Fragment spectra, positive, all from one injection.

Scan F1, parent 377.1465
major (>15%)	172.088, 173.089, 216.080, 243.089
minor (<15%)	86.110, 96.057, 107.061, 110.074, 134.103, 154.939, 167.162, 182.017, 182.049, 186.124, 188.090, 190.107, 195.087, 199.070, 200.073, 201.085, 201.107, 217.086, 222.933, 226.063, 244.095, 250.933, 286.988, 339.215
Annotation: Main product ions: 216.080 C16H10N+, 186.124 C8H16N3O2+, 107.061 C6H7N2+. [M+H]+ of C17H20N4O6; best candidate, uncertain: Riboflavin, Cc1cc2nc3c(=O)[nH]c(=O)nc-3n(CC(O)C(O)C(O)CO)c2cc1C. Likely class: Pteridines and derivatives. (p = 0.62). Retention 3.0 min.
Possible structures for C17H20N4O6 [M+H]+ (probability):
  Riboflavin, Cc1cc2nc3c(=O)[nH]c(=O)nc-3n(CC(O)C(O)C(O)CO)c2cc1C 62%
  Cc1ccc2c(nc3c(=O)[nH]c(=O)nc-3n2CC(O)C(O)C(O)CO)c1C 11%
  Cc1cc2nc3[nH]c(=O)n(CC(O)C(O)C(O)CO)c(=O)c3nc2cc1C 4%
  none of these 23%

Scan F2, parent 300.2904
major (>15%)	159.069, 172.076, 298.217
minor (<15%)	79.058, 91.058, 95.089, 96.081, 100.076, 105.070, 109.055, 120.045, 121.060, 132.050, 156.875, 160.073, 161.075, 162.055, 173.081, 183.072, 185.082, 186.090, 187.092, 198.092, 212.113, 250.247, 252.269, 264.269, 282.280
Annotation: Precursor loses H2O to 282.280, 2 H2O to 264.269. Assigned ions: 282.280 C18H36NO+, 264.269 C18H34N+, 252.269 C17H34N+, 105.070 C8H9+, 100.076 C5H10NO+, 96.081 C6H10N+. Composition C18H38NO2+; not identified further. Retention 6.5 min.

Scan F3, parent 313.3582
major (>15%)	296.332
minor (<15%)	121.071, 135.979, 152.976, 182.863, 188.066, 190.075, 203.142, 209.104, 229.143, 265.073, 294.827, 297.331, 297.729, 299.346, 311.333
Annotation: Precursor loses NH3 to 296.332. Tentative composition C20H45N2+. (p = 0.73). Retention 8.5 min.

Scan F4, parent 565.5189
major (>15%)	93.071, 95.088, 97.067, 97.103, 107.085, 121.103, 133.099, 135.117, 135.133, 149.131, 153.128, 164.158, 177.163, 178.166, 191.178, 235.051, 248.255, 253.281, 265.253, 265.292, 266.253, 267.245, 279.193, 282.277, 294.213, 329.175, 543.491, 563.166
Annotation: Peaks explained: 265.253 C18H33O+, 191.178 C14H23+, 135.117 C10H15+, 93.071 C7H9+. Tentative composition C36H69O4+. Some main peaks are unassigned, so the spectrum may be mixed. Retention 9.1 min.

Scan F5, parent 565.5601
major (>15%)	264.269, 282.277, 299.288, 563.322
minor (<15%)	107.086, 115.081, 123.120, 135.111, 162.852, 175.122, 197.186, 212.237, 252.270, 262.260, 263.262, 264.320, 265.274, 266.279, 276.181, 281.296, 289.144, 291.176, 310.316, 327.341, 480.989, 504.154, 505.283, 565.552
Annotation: Low-mass fragments fit 107.086 C8H11+. Formula: undetermined. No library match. Retention 12.7 min.

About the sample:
Study organism: Homo sapiens
MS platform: maXis
Preparation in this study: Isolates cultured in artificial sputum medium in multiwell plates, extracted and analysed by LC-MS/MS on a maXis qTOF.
Medium: artificial sputum medium
Material: culture
Study: CF Strains ASM Media
Accession: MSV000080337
